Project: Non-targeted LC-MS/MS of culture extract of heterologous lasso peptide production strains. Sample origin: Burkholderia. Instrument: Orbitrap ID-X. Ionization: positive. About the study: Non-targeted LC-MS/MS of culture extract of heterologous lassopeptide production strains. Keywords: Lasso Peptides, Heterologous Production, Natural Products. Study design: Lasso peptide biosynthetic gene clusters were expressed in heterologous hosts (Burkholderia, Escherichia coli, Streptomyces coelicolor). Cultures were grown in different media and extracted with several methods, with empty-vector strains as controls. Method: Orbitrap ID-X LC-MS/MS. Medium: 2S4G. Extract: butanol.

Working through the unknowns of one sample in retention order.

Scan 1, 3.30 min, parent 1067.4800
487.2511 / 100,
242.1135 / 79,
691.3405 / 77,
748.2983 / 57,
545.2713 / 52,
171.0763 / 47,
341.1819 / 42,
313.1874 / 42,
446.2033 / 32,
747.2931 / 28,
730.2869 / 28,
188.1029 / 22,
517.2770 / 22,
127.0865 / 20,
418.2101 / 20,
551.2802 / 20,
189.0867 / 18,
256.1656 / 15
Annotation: By mass alone: 171.0763 C7H11N2O3+, 127.0865 C6H11N2O+.

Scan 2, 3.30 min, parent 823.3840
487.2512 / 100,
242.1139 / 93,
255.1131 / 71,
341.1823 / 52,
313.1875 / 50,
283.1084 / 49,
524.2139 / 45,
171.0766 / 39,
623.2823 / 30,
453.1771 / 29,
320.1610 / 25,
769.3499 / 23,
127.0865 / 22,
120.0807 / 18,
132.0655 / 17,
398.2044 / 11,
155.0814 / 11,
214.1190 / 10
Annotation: Neutral losses: 3 H2O to 769.3499. By mass alone: 171.0766 C7H11N2O3+, 155.0814 C7H11N2O2+, 132.0655 C5H10NO3+, 127.0865 C6H11N2O+, 120.0807 C8H10N+. Possible markers: 120.0807 (phenylalanine immonium).

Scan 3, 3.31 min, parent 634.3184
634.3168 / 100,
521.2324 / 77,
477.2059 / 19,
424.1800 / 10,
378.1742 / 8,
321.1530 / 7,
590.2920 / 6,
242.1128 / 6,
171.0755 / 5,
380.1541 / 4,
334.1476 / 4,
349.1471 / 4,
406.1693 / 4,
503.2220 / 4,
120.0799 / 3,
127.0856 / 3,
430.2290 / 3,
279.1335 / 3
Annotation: Best ion formula, uncertain: C27H45N7NaO9+. Estimated probability 0.56.
Assigned peaks: 120.0799 C8H10N+; 477.2059 C19H30N6NaO7+ (loss of C8H15NO2); 503.2220 C21H32N6NaO7+ (loss of C6H13NO2); 521.2324 C21H34N6NaO8+ (loss of C6H11NO); 634.3168 C27H45N7NaO9+ precursor

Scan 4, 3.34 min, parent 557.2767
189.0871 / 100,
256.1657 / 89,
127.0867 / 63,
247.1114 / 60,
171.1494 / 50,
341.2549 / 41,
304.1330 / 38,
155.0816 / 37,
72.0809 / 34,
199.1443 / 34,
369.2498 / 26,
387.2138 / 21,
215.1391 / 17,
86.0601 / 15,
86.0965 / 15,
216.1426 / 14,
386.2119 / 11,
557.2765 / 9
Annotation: By mass alone: 171.1494 C9H19N2O+, 155.0816 C7H11N2O2+, 127.0867 C6H11N2O+, 86.0965 C5H12N+, 86.0601 C4H8NO+, 72.0809 C4H10N+. Formula candidates: C32H37N4O5+ (97% of fragment height).

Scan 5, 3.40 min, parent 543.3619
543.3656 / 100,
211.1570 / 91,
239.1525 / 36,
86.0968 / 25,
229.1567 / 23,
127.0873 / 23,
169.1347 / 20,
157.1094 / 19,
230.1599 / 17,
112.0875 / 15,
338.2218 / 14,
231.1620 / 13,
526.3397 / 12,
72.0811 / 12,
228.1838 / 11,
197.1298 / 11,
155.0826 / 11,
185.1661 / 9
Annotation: By mass alone: 127.0873 C6H11N2O+, 86.0968 C5H12N+, 72.0811 C4H10N+. Possible markers: 86.0968 (leucine or isoleucine immonium).

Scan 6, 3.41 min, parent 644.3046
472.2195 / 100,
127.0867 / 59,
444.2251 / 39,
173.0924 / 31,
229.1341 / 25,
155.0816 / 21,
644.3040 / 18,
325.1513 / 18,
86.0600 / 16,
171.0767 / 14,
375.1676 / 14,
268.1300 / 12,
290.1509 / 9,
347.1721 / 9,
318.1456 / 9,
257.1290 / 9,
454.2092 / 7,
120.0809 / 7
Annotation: Ion C30H42N7O9+, likely [M+H]+ of C30H41N7O9; structure open. Estimated probability 0.71.
Assigned peaks: 86.0600 C4H8NO+; 120.0809 C8H10N+; 127.0867 C6H11N2O+; 155.0816 C7H11N2O2+; 171.0767 C7H11N2O3+; 173.0924 C7H13N2O3+; 229.1341 C14H17N2O+; 257.1290 C15H17N2O2+; 290.1509 C15H20N3O3+; 325.1513 C14H21N4O5+; 347.1721 C17H23N4O4+; 375.1676 C18H23N4O5+; 444.2251 C22H30N5O5+; 472.2195 C23H30N5O6+ (loss of C7H12N2O3); 644.3040 C30H42N7O9+ precursor

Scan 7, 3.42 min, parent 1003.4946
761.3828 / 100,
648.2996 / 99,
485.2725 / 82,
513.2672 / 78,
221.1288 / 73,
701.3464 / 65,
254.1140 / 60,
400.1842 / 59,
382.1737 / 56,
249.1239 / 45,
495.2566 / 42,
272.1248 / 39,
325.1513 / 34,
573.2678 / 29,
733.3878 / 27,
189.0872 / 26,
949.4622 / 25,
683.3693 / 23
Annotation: Neutral losses: 3 H2O to 949.4622.

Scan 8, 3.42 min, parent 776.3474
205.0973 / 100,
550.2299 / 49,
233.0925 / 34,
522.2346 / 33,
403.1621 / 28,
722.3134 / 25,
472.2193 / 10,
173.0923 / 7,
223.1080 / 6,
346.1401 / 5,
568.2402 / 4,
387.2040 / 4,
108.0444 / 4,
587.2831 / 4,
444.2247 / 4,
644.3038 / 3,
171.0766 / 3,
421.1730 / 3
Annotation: Neutral losses: 3 H2O to 722.3134. By mass alone: 173.0923 C7H13N2O3+.

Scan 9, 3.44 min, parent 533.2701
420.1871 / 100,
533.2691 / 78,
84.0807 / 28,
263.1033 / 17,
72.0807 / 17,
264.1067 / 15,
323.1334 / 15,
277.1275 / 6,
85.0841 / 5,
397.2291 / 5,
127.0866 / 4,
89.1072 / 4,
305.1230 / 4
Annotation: By mass alone: 84.0807 C5H10N+, 72.0807 C4H10N+. Possible markers: 84.0807 (lysine or pipecolate immonium).

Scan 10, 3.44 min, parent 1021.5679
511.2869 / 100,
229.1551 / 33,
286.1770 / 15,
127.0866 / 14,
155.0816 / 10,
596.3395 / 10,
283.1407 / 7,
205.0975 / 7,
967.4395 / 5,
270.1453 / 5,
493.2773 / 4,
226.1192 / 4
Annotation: Best ion formula, uncertain: C46H77N12O14+. This ion alone may not settle the call. Estimated probability 0.61.
Assigned peaks: 127.0866 C6H11N2O+; 155.0816 C7H11N2O2+; 205.0975 C11H13N2O2+; 229.1551 C11H21N2O3+

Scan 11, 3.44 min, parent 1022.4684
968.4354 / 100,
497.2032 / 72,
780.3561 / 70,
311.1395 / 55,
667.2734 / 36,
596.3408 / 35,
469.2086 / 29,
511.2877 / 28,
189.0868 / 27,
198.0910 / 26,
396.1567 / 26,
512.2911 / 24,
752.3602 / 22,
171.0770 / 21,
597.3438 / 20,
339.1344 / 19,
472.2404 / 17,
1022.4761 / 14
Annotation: Neutral losses: 3 H2O to 968.4354. By mass alone: 171.0770 C7H11N2O3+.

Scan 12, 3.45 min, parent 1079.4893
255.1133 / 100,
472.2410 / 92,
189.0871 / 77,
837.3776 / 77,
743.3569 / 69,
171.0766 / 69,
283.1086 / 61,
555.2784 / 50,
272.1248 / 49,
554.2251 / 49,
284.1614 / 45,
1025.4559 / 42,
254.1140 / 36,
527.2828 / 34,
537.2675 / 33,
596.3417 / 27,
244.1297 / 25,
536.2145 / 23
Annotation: Neutral losses: 3 H2O to 1025.4559. By mass alone: 171.0766 C7H11N2O3+.

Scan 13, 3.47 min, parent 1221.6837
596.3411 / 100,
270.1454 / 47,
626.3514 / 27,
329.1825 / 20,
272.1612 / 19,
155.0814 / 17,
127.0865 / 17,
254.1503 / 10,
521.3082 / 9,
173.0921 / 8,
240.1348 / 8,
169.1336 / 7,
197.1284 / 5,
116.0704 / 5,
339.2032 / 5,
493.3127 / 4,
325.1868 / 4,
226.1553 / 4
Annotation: By mass alone: 173.0921 C7H13N2O3+, 169.1336 C9H17N2O+, 155.0814 C7H11N2O2+, 127.0865 C6H11N2O+.

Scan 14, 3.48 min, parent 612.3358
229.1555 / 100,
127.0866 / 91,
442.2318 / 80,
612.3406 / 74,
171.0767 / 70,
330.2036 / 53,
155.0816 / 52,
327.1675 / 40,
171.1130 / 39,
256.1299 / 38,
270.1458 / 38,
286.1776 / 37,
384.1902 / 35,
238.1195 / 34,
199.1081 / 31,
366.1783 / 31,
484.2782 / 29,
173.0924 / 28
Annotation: By mass alone: 173.0924 C7H13N2O3+, 171.1130 C8H15N2O2+, 171.0767 C7H11N2O3+, 155.0816 C7H11N2O2+, 127.0866 C6H11N2O+.

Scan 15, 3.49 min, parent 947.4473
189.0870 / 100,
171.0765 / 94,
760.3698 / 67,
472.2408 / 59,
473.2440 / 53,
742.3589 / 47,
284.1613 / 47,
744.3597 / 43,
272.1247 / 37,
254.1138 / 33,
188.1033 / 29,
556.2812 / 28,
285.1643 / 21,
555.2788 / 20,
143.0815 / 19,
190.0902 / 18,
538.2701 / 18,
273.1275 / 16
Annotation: Best ion formula, uncertain: C42H63N10O15+. Estimated probability 0.62.
Ranked candidates for C42H62N10O15 [M+H]+: CC(C)CC(NC(=O)CNC(=O)C1CC(O)CN1C(=O)C(NC(=O)CNC(=O)C1CC(O)CN1C(=O)C(Cc1ccccc1)NC(=O)CN)C(C)O)C(=O)N1CC(O)CC1C(=O)NCC(=O)O, p=21%; none of these, p=79%
Assigned peaks: 143.0815 C6H11N2O2+; 171.0765 C7H11N2O3+; 188.1033 C7H14N3O3+; 189.0870 C7H13N2O4+; 254.1138 C11H16N3O4+

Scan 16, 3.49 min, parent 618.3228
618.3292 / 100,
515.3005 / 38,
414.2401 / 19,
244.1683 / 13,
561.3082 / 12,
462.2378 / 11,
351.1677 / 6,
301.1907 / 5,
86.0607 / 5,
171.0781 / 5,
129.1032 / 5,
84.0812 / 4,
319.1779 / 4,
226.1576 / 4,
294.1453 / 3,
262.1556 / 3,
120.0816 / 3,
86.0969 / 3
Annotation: By mass alone: 86.0969 C5H12N+, 86.0607 C4H8NO+, 84.0812 C5H10N+.

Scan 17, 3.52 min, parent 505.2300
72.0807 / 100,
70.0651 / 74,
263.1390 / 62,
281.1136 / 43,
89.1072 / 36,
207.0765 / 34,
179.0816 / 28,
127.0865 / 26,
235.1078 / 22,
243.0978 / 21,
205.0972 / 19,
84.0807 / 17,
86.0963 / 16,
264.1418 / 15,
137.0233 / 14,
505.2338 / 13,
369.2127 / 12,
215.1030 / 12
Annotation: Best ion formula, uncertain: C24H33N4O8+. Estimated probability 0.59.
Ranked candidates for C24H32N4O8 [M+H]+: NCCCCNC(=O)C(CCC(O)CNC(=O)c1cccc(O)c1O)NC(=O)c1cccc(O)c1O (in silico), p=11%; none of these, p=89%
Assigned peaks: 70.0651 C4H8N+; 72.0807 C4H10N+; 84.0807 C5H10N+; 86.0963 C5H12N+; 89.1072 C4H13N2+; 127.0865 C6H11N2O+; 137.0233 C7H5O3+; 179.0816 C9H11N2O2+; 205.0972 C11H13N2O2+; 207.0765 C10H11N2O3+; 215.1030 C9H15N2O4+; 235.1078 C12H15N2O3+; 243.0978 C10H15N2O5+; 263.1390 C14H19N2O3+; 281.1136 C13H17N2O5+; 369.2127 C17H29N4O5+ (loss of C7H4O3); 505.2338 C24H33N4O8+ precursor

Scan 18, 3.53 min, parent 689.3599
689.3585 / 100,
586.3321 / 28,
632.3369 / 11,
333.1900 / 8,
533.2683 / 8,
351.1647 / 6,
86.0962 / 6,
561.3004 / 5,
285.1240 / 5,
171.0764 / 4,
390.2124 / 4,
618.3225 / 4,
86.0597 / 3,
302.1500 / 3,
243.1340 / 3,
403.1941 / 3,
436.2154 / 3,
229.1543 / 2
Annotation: Ion C30H50N8NaO9+, likely [M+Na]+ of C30H50N8O9; structure open. This ion alone may not settle the call. Estimated probability 0.77.
Assigned peaks: 86.0597 C4H8NO+; 86.0962 C5H12N+; 171.0764 C7H11N2O3+; 229.1543 C11H21N2O3+; 302.1500 C16H20N3O3+; 586.3321 C27H45N7NaO6+ (loss of C3H5NO3); 632.3369 C28H47N7NaO8+ (loss of C2H3NO); 689.3585 C30H50N8NaO9+ precursor

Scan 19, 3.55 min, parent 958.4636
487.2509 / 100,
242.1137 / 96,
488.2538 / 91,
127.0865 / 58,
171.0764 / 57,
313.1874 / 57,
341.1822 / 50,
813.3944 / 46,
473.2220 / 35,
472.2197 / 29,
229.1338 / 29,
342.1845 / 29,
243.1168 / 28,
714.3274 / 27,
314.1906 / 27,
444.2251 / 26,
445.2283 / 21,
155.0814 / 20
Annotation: By mass alone: 171.0764 C7H11N2O3+, 155.0814 C7H11N2O2+, 127.0865 C6H11N2O+.

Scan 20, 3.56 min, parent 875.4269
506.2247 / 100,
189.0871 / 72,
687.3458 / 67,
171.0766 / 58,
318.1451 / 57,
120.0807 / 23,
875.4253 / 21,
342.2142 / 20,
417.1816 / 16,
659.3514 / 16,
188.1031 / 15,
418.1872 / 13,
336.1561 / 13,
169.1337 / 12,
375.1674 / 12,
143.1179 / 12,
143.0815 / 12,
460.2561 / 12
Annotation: By mass alone: 171.0766 C7H11N2O3+, 169.1337 C9H17N2O+, 143.1179 C7H15N2O+, 143.0815 C6H11N2O2+, 120.0807 C8H10N+. Possible markers: 120.0807 (phenylalanine immonium).

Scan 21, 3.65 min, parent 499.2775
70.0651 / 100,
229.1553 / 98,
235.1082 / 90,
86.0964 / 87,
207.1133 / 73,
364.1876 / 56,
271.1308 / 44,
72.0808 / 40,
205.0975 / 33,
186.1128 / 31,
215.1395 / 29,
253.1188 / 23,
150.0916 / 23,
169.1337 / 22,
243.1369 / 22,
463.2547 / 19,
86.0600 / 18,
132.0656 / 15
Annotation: Best ion formula, uncertain: C23H39N4O8+. Estimated probability 0.63.
Assigned peaks: 70.0651 C4H8N+; 72.0808 C4H10N+; 86.0600 C4H8NO+; 86.0964 C5H12N+; 132.0656 C5H10NO3+; 150.0916 C9H12NO+; 169.1337 C9H17N2O+; 186.1128 C9H16NO3+; 205.0975 C11H13N2O2+; 207.1133 C11H15N2O2+; 215.1395 C10H19N2O3+; 229.1553 C11H21N2O3+; 235.1082 C12H15N2O3+; 243.1369 C14H17N3O+•; 253.1188 C12H17N2O4+; 271.1308 C15H17N3O2+•; 364.1876 C18H26N3O5+ (loss of C5H13NO3); 463.2547 C23H35N4O6+ (loss of 2 H2O)

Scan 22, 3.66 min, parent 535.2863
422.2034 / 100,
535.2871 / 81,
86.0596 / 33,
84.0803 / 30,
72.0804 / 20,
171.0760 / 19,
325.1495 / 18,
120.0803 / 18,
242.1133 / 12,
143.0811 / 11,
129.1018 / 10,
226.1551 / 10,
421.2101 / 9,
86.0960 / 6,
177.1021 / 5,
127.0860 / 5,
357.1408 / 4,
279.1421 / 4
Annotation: Best ion formula, uncertain: C25H39N6O7+. This ion alone may not settle the call. Estimated probability 0.50.
Assigned peaks: 72.0804 C4H10N+; 84.0803 C5H10N+; 86.0596 C4H8NO+; 86.0960 C5H12N+; 120.0803 C8H10N+; 127.0860 C6H11N2O+; 129.1018 C6H13N2O+; 143.0811 C6H11N2O2+; 171.0760 C7H11N2O3+; 177.1021 C10H13N2O+; 226.1551 C11H20N3O2+; 242.1133 C10H16N3O4+; 325.1495 C14H21N4O5+; 357.1408 C14H21N4O7+ (loss of C11H18N2); 422.2034 C19H28N5O6+ (loss of C6H11NO); 535.2871 C25H39N6O7+ precursor

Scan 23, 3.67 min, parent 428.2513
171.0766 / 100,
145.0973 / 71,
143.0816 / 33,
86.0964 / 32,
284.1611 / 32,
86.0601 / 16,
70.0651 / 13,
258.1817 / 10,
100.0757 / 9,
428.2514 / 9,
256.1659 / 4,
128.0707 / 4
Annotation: Ion C19H34N5O6+, likely [M+H]+ of C19H33N5O6; structure open. Estimated probability 0.75.
Assigned peaks: 70.0651 C4H8N+; 86.0601 C4H8NO+; 86.0964 C5H12N+; 100.0757 C5H10NO+; 128.0707 C6H10NO2+; 143.0816 C6H11N2O2+; 145.0973 C6H13N2O2+; 171.0766 C7H11N2O3+; 256.1659 C12H22N3O3+ (loss of C7H12N2O3); 258.1817 C12H24N3O3+ (loss of C7H10N2O3); 284.1611 C13H22N3O4+ (loss of C6H12N2O2); 428.2514 C19H34N5O6+ precursor

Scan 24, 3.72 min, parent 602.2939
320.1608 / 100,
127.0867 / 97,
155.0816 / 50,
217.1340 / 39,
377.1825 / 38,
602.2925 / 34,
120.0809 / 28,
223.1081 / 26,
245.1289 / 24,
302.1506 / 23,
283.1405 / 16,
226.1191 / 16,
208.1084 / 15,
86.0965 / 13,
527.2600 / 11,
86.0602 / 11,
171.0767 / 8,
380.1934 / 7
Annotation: Ion C28H40N7O8+, likely [M+H]+ of C28H39N7O8; structure open. Likely class: Polypeptides. Estimated probability 0.82.
Assigned peaks: 86.0602 C4H8NO+; 86.0965 C5H12N+; 120.0809 C8H10N+; 127.0867 C6H11N2O+; 155.0816 C7H11N2O2+; 171.0767 C7H11N2O3+; 208.1084 C10H14N3O2+; 217.1340 C13H17N2O+; 223.1081 C11H15N2O3+; 226.1191 C10H16N3O3+; 245.1289 C14H17N2O2+; 283.1405 C12H19N4O4+; 302.1506 C16H20N3O3+; 377.1825 C18H25N4O5+; 380.1934 C17H26N5O5+; 527.2600 C26H35N6O6+ (loss of C2H5NO2); 602.2925 C28H40N7O8+ precursor

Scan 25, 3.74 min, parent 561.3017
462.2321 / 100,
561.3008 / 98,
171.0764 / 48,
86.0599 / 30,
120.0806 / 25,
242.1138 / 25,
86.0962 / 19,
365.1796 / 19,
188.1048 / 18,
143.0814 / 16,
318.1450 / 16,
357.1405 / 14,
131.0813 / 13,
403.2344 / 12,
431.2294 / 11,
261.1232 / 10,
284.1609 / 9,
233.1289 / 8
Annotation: Ion C25H42N6NaO7+, likely [M+Na]+ of C25H42N6O7; structure open. Likely class: Polypeptides. A better scan would help confirm this. Estimated probability 0.91.
Ranked candidates for C25H42N6O7 [M+Na]+: CCC(C)C(NC(=O)C1CCCN1C(=O)CN)C(=O)NCC(=O)N1CCCC1C(=O)NC(C(=O)O)C(C)C, p=11%; none of these, p=89%
Assigned peaks: 86.0599 C4H8NO+; 86.0962 C5H12N+; 120.0806 C8H10N+; 131.0813 C5H11N2O2+; 143.0814 C6H11N2O2+; 171.0764 C7H11N2O3+; 188.1048 C10H15NNaO+; 233.1289 C13H17N2O2+; 242.1138 C10H16N3O4+; 261.1232 C14H17N2O3+; 284.1609 C13H22N3O4+; 318.1450 C16H20N3O4+; 357.1405 C14H21N4O7+; 431.2294 C22H31N4O5+ (loss of C3H11N2NaO2); 462.2321 C20H33N5NaO6+ (loss of C5H9NO); 561.3008 C25H42N6NaO7+ precursor
